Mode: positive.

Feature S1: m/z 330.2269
• mz:267.1588 ab:100 C15H23O4+ loss of C2H9NO
• mz:209.1173 ab:55
• mz:315.0859 ab:18
• mz:249.1483 ab:17 C15H21O3+ loss of C2H11NO2
• mz:167.1068 ab:12 C10H15O2+ loss of C7H17NO3
• mz:330.2279 ab:11 C17H32NO5+ precursor
• mz:99.0441 ab:9 C5H7O2+
• mz:109.0648 ab:9 C7H9O+
• mz:310.0881 ab:9
• mz:123.0804 ab:9
• mz:191.1066 ab:8
• mz:197.1171 ab:8 C11H17O3+ loss of C6H15NO2
• mz:125.0596 ab:8 C7H9O2+
• mz:151.0754 ab:8 C9H11O2+ loss of C8H21NO3
• mz:121.1011 ab:7
• mz:95.0856 ab:7 C7H11+
• mz:95.0492 ab:7 C6H7O+
• mz:107.0854 ab:7 C8H11+
Annotation?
Likely formula C17H28O5 ([M+NH4]+, ion C17H32NO5+). Estimated probability 0.84. Observed at 161 s.
Possible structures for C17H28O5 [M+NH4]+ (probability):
- Arteether, CCOC1OC2OC3(C)CCC4C(C)CCC(C1C)C24OO3 22%
- not listed 78%

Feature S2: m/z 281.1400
• mz:245.1541 ab:100
• mz:127.1117 ab:97 C8H15O+ loss of C7H6O4
• mz:263.1640 ab:85
• mz:177.0910 ab:78 C11H13O2+ loss of C4H8O3
• mz:107.0491 ab:69 C7H7O+ loss of C8H14O4
• mz:71.0494 ab:63 C4H7O+
• mz:281.1364 ab:51 C15H21O5+ precursor
• mz:155.1066 ab:49 C9H15O2+ loss of C6H6O3
• mz:99.0441 ab:43 C5H7O2+ loss of C10H14O3
• mz:159.0806 ab:42 C11H11O+ loss of C4H10O4
• mz:109.0648 ab:40 C7H9O+ loss of C8H12O4
• mz:151.1118 ab:40 C10H15O+ loss of C5H6O4
• mz:175.1118 ab:37 C12H15O+ loss of C3H6O4
• mz:159.1169 ab:37 C12H15+ loss of C3H6O5
• mz:111.0804 ab:36 C7H11O+ loss of C8H10O4
• mz:135.0804 ab:34
• mz:147.1168 ab:34 C11H15+ loss of C4H6O5
• mz:133.1011 ab:33
What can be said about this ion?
Ion formula C15H21O5+; adduct and structure open. Estimated probability 1.00. Observed at 164 s.

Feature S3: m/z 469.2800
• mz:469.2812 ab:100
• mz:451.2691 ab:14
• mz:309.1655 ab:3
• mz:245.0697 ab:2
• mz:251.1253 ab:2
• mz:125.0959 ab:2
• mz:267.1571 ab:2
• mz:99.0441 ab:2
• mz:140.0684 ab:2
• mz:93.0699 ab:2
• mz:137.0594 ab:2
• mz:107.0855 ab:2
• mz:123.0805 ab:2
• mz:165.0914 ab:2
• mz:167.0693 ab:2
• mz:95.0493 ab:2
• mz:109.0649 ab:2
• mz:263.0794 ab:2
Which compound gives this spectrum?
Precursor loses H2O to 451.2691. Formula candidates: C26H37N4O4+, score 0.50. Top candidate: [M+H]+ of C26H36N4O4. Assuming C26H37N4O4+: assigned ions: 451.2691 C26H35N4O3+, 309.1655 C24H21+, 245.0697 C16H9N2O+, 165.0914 C10H13O2+, 137.0594 C8H9O2+, 109.0649 C7H9O+, 107.0855 C8H11+, 99.0441 C5H7O2+, 95.0493 C6H7O+, 93.0699 C7H9+. Observed at 164 s.

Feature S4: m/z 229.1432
• mz:125.0961 ab:100
• mz:109.1012 ab:99 C8H13+ loss of C4H8O4
• mz:97.1012 ab:98 C7H13+ loss of C5H8O4
• mz:227.0591 ab:72
• mz:67.0546 ab:64 C5H7+ loss of C7H14O4
• mz:189.1120 ab:53 C9H17O4+ loss of C3H4
• mz:229.1431 ab:37 C12H21O4+ precursor
• mz:83.0856 ab:37 C6H11+ loss of C6H10O4
• mz:55.0547 ab:33 C4H7+ loss of C8H14O4
• mz:107.0855 ab:29 C8H11+ loss of C4H10O4
• mz:173.1174 ab:27 C9H17O3+ loss of C3H4O
• mz:81.0700 ab:21 C6H9+ loss of C6H12O4
• mz:57.0340 ab:15 C3H5O+ loss of C9H16O3
• mz:189.0434 ab:14
• mz:208.0856 ab:14
• mz:126.0994 ab:12
• mz:153.0910 ab:12 C9H13O2+ loss of C3H8O2
• mz:95.0855 ab:11 C7H11+ loss of C5H10O4
Annotation?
Likely formula C12H20O4 ([M+H]+, ion C12H21O4+). Estimated probability 0.89. Observed at 165 s.
Possible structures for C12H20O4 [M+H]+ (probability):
- 1,5-dioxacyclotetradecane-6,14-dione, O=C1CCCCCCCC(=O)OCCCO1 20%
- 2-methyl-1,4-dioxacyclotridecane-5,13-dione, CC1COC(=O)CCCCCCCC(=O)O1 12%
- not listed 68%

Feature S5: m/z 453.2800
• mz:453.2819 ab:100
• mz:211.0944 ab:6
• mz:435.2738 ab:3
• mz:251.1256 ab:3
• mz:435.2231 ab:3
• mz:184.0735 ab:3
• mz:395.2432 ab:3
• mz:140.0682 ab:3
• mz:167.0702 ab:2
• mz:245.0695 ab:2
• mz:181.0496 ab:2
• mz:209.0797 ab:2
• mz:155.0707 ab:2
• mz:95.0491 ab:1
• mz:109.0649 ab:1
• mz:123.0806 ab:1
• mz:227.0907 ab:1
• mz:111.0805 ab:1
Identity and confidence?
Fragments with one fitting formula: 155.0707 C8H11O3+. Observed at 165 s.

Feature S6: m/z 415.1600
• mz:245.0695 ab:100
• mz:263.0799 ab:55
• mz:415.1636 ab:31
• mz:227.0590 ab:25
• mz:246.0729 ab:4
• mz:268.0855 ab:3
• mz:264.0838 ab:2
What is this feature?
Formula candidates: C20H23N4O6+, score 0.34. Observed at 166 s.

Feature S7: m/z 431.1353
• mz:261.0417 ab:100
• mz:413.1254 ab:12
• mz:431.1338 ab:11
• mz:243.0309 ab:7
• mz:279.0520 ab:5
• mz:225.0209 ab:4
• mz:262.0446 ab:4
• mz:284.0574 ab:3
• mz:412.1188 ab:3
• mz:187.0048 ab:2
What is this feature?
Precursor loses H2O to 413.1254. Formula candidates: C23H19N4O5+, score 0.25. Observed at 167 s.

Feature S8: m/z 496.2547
• mz:107.0491 ab:100 C7H7O+
• mz:187.1117 ab:25 C13H15O+
• mz:133.0647 ab:19 C9H9O+
• mz:281.1531 ab:19
• mz:147.0804 ab:11 C10H11O+
• mz:161.0961 ab:6 C11H13O+
• mz:299.1635 ab:4
• mz:447.3468 ab:3
• mz:121.0646 ab:3
• mz:145.0647 ab:3
• mz:181.0493 ab:3
• mz:108.0525 ab:2
What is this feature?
[M+NH4]+ of C25H34O9; a weak lead is OCC1OC(OC(CCc2ccc(O)cc2)CC(O)CCc2ccc(O)cc2)C(O)C(O)C1O or something close to it. Estimated probability 0.52. Observed at 168 s.
Possible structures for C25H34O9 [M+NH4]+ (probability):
- OCC1OC(OC(CCc2ccc(O)cc2)CC(O)CCc2ccc(O)cc2)C(O)C(O)C1O 52%
- OCC1OC(OC(CCc2ccc(O)cc2)C(O)CCCc2ccc(O)cc2)C(O)C(O)C1O 6%
- not listed 42%

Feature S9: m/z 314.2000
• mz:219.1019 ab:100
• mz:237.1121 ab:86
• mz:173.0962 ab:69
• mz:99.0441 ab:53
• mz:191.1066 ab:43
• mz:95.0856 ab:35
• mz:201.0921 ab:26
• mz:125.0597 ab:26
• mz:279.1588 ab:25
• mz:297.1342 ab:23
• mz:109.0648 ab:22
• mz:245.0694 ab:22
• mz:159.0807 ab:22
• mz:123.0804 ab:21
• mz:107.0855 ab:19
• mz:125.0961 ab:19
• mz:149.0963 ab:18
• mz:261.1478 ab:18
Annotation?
Fragments with one fitting formula: 149.0963 C10H13O+, 107.0855 C8H11+, 95.0856 C7H11+. Observed at 170 s.

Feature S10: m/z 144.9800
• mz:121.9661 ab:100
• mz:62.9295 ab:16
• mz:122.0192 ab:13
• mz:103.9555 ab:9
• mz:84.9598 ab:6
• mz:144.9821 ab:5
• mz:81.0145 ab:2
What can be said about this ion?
Reads as inorganic or metal-containing ion. Estimated probability 0.80. Observed at 171 s.

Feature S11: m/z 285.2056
• mz:163.1118 ab:100
• mz:181.1223 ab:98 C11H17O2+ loss of C5H12O2
• mz:249.1848 ab:80 C16H25O2+ loss of 2 H2O
• mz:97.0648 ab:66 C6H9O+ loss of C10H20O3
• mz:269.1379 ab:54
• mz:125.0597 ab:51 C7H9O2+ loss of C9H20O2
• mz:127.1117 ab:49 C8H15O+ loss of C8H14O3
• mz:267.1952 ab:46 C16H27O3+ loss of H2O
• mz:251.1275 ab:45
• mz:209.1173 ab:43
• mz:107.0855 ab:35 C8H11+ loss of C8H18O4
• mz:101.0597 ab:35 C5H9O2+ loss of C11H20O2
• mz:95.0855 ab:34 C7H11+ loss of C9H18O4
• mz:57.0340 ab:33 C3H5O+
• mz:155.1066 ab:32 C9H15O2+ loss of C7H14O2
• mz:207.1381 ab:31 C13H19O2+ loss of C3H10O2
• mz:127.0753 ab:31 C7H11O2+ loss of C9H18O2
• mz:71.0495 ab:30 C4H7O+
Identity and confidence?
Ion formula C16H29O4+; adduct and structure open. Estimated probability 0.93. Observed at 171 s.

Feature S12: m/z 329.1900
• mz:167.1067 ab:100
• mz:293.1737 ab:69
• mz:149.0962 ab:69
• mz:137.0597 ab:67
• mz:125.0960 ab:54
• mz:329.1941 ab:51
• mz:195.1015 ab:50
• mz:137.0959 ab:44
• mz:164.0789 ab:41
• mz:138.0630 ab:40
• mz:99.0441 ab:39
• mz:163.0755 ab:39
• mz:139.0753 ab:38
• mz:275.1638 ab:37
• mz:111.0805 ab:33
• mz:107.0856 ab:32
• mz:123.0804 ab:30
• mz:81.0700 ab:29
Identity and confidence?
Fragments with one fitting formula: 107.0856 C8H11+, 81.0700 C6H9+. Observed at 172 s.

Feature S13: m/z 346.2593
• mz:99.0441 ab:100 C5H7O2+
• mz:137.0597 ab:85 C8H9O2+
• mz:127.0753 ab:84 C7H11O2+
• mz:293.2108 ab:83 C18H29O3+ loss of 2 H2O + NH3
• mz:275.2002 ab:76 C18H27O2+ loss of H9NO3
• mz:143.1067 ab:71 C8H15O2+
• mz:153.0910 ab:70 C9H13O2+ loss of C9H23NO3
• mz:293.1743 ab:69
• mz:193.1587 ab:69
• mz:107.0856 ab:60 C8H11+
• mz:167.1067 ab:58 C10H15O2+ loss of C8H21NO3
• mz:175.1481 ab:55 C13H19+ loss of C5H17NO5
• mz:125.0961 ab:53
• mz:155.1066 ab:51 C9H15O2+ loss of C9H21NO3
• mz:147.1168 ab:46 C11H15+ loss of C7H21NO5
• mz:329.1956 ab:45
• mz:71.0494 ab:44 C4H7O+
• mz:149.0961 ab:44 C10H13O+ loss of C8H23NO4
What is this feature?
Likely formula C18H32O5 ([M+NH4]+, ion C18H36NO5+). Estimated probability 0.88. Observed at 175 s.

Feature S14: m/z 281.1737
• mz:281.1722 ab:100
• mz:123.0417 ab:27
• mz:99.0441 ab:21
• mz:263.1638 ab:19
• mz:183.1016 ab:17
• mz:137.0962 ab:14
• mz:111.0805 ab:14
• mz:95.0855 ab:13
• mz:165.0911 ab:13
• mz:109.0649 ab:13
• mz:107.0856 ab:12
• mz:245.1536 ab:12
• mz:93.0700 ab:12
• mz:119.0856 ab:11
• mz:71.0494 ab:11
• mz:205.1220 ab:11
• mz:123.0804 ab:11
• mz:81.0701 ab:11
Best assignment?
Precursor loses H2O to 263.1638, 2 H2O to 245.1536. Fragments with one fitting formula: 119.0856 C9H11+, 107.0856 C8H11+, 95.0855 C7H11+, 93.0700 C7H9+, 81.0701 C6H9+, 71.0494 C4H7O+. Observed at 175 s.

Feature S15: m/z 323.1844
• mz:323.1833 ab:100 C18H27O5+ precursor
• mz:111.0804 ab:18 C7H11O+
• mz:207.0993 ab:15
• mz:99.0441 ab:11 C5H7O2+
• mz:109.0648 ab:9 C7H9O+
• mz:305.1740 ab:8 C18H25O4+ loss of H2O
• mz:125.0961 ab:8
• mz:95.0856 ab:7 C7H11+
• mz:135.0804 ab:7
• mz:123.0803 ab:7
• mz:153.0912 ab:7 C9H13O2+ loss of C9H14O3
• mz:287.1638 ab:6 C18H23O3+ loss of 2 H2O
• mz:107.0855 ab:6 C8H11+
• mz:95.0491 ab:6 C6H7O+
• mz:265.1406 ab:6
• mz:123.0419 ab:6
• mz:93.0700 ab:6 C7H9+
• mz:81.0701 ab:5 C6H9+
Annotation?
Ion formula C18H27O5+; adduct and structure open. A better scan would help confirm this. Estimated probability 0.95. Observed at 176 s.

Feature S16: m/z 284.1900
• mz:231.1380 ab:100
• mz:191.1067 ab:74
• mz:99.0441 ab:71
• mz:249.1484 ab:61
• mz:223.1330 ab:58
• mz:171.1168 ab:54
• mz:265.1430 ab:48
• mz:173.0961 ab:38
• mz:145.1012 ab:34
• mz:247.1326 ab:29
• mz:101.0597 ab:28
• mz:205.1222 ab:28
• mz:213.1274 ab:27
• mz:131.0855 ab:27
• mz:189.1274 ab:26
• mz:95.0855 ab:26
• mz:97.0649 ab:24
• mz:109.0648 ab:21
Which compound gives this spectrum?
Fragments with one fitting formula: 95.0855 C7H11+. Observed at 177 s.

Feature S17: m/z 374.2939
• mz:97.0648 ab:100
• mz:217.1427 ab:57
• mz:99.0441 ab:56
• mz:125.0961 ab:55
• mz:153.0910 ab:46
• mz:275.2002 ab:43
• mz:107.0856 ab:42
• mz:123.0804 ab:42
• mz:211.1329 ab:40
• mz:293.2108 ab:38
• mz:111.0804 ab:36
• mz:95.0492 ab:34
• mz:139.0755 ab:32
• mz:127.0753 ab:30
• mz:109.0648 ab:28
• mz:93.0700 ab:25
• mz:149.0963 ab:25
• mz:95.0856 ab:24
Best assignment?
Fragments with one fitting formula: 149.0963 C10H13O+, 107.0856 C8H11+, 95.0856 C7H11+, 93.0700 C7H9+. Observed at 179 s.

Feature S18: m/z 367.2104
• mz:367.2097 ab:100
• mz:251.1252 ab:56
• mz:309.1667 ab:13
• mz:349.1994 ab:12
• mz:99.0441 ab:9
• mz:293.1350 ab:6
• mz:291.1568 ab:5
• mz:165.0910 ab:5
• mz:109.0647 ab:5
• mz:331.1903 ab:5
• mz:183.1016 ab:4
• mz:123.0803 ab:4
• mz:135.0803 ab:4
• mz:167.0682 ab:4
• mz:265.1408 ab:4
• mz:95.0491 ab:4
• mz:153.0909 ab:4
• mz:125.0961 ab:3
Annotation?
Probably not a sample metabolite as such: magnesium adduct ion, MgC16H36O5Cl+. Estimated probability 0.67. Observed at 179 s.

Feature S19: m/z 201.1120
• mz:113.0961 ab:100 C7H13O+ loss of C3H4O3
• mz:141.0910 ab:45 C8H13O2+ loss of C2H4O2
• mz:95.0856 ab:30 C7H11+ loss of C3H6O4
• mz:123.0804 ab:20
• mz:81.0701 ab:15 C6H9+ loss of C4H8O4
• mz:85.0285 ab:8 C4H5O2+ loss of C6H12O2
• mz:57.0340 ab:6 C3H5O+ loss of C7H12O3
• mz:99.0441 ab:6 C5H7O2+ loss of C5H10O2
• mz:99.0805 ab:4 C6H11O+ loss of C4H6O3
• mz:137.0961 ab:3
• mz:137.1325 ab:3
• mz:105.0699 ab:3
• mz:67.0546 ab:3
• mz:114.0993 ab:2
• mz:97.0648 ab:2
Best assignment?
Likely formula C10H16O4 ([M+H]+, ion C10H17O4+). Estimated probability 0.87. Observed at 180 s.

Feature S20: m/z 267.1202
• mz:267.1201 ab:100 C12H20NaO5+ precursor
• mz:99.0441 ab:17 C5H7O2+ loss of C7H13NaO3
• mz:249.1484 ab:13
• mz:191.1066 ab:12 C12H15O2+ loss of H5NaO3
• mz:231.1380 ab:11
• mz:189.1274 ab:9
• mz:209.1172 ab:9 C12H17O3+ loss of H3NaO2
• mz:121.1012 ab:9
• mz:119.0855 ab:8 C9H11+ loss of C3H9NaO5
• mz:123.0804 ab:8
• mz:171.1168 ab:8
• mz:101.0597 ab:7 C5H9O2+ loss of C7H11NaO3
• mz:105.0699 ab:7 C8H9+ loss of C4H11NaO5
• mz:93.0699 ab:7 C7H9+ loss of C5H11NaO5
• mz:109.0648 ab:7 C7H9O+ loss of C5H11NaO4
• mz:81.0700 ab:7 C6H9+ loss of C6H11NaO5
• mz:107.0855 ab:6 C8H11+ loss of C4H9NaO5
• mz:95.0491 ab:6 C6H7O+ loss of C6H13NaO4
What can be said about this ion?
Likely formula C12H20O5 ([M+Na]+, ion C12H20NaO5+). Estimated probability 0.86. Observed at 180 s.

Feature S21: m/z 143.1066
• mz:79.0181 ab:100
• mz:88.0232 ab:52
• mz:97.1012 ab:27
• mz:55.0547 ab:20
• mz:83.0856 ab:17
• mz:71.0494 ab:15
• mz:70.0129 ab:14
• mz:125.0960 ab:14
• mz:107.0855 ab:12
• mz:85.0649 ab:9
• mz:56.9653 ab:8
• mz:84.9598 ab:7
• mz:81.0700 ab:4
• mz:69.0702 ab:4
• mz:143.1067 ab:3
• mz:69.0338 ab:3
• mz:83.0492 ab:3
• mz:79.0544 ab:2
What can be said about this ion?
Likely formula C8H14O2 ([M+H]+, ion C8H15O2+). Much of the strong signal is not assigned to this ion. Observed at 181 s.

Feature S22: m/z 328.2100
• mz:99.0441 ab:100 C5H7O2+
• mz:59.0496 ab:97 C3H7O+
• mz:125.0961 ab:96
• mz:107.0855 ab:91 C8H11+
• mz:95.0856 ab:86 C7H11+
• mz:123.0804 ab:75
• mz:71.0494 ab:63 C4H7O+
• mz:127.1117 ab:63 C8H15O+
• mz:155.1066 ab:62 C9H15O2+ loss of C8H15NO3
• mz:109.0648 ab:54 C7H9O+
• mz:127.0753 ab:46 C7H11O2+
• mz:189.1272 ab:46
• mz:135.0803 ab:44
• mz:93.0699 ab:44 C7H9+
• mz:275.2000 ab:44
• mz:143.1067 ab:43 C8H15O2+ loss of C9H15NO3
• mz:95.0491 ab:42 C6H7O+
• mz:183.1017 ab:41 C10H15O3+ loss of C7H15NO2
Identity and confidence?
Best ion formula, uncertain: C17H30NO5+. A better scan would help confirm this. Estimated probability 0.63. Observed at 181 s.

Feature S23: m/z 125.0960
• mz:84.9598 ab:100
• mz:125.0961 ab:92
• mz:55.0548 ab:76 C4H7+ loss of C4H6O
• mz:81.0145 ab:39
• mz:81.0701 ab:37 C6H9+ loss of C2H4O
• mz:107.0856 ab:34 C8H11+ loss of H2O
• mz:97.1012 ab:32 C7H13+ loss of CO
• mz:90.0196 ab:28
• mz:79.0545 ab:26 C6H7+ loss of C2H6O
• mz:102.9703 ab:26
• mz:83.0493 ab:20 C5H7O+ loss of C3H6
• mz:69.0703 ab:19 C5H9+ loss of C3H4O
• mz:120.9808 ab:14
• mz:55.0184 ab:13 C3H3O+ loss of C5H10
• mz:60.9581 ab:13
• mz:97.0648 ab:13 C6H9O+ loss of C2H4
• mz:83.0857 ab:12 C6H11+ loss of C2H2O
• mz:69.0339 ab:12 C4H5O+ loss of C4H8
Identity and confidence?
Ion formula C8H13O+; adduct and structure open. Possibly formed in the source. Estimated probability 1.00. Observed at 182 s.

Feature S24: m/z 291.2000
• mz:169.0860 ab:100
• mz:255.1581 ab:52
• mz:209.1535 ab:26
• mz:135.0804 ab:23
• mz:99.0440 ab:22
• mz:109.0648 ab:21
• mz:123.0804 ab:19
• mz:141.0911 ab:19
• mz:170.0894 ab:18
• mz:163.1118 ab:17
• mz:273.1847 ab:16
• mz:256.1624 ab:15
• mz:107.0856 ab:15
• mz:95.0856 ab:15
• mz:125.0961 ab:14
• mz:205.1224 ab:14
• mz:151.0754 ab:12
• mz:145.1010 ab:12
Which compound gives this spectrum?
Not annotated. Observed at 183 s.

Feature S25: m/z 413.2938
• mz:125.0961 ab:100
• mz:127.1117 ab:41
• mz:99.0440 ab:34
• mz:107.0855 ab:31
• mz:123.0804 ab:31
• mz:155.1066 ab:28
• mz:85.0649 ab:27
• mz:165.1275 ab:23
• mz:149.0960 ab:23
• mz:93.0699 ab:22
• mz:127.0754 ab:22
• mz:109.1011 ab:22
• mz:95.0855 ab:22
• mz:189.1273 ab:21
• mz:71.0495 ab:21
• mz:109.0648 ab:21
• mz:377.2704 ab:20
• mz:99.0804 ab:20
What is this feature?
Fragments with one fitting formula: 109.1011 C8H13+, 107.0855 C8H11+, 95.0855 C7H11+, 93.0699 C7H9+, 71.0495 C4H7O+. Observed at 183 s.

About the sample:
Organism or sample type: Homo sapiens
Instrument: Q Exactive
Preparation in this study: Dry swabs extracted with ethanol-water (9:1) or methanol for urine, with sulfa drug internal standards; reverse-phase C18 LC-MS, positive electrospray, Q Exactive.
Sample metadata: clinical group: healthy; method: C18 positive ESI, Q Exactive; extract: ethanol-water (9:1); material: vagina
Project: Amerindians UrbanizationGradient
Repository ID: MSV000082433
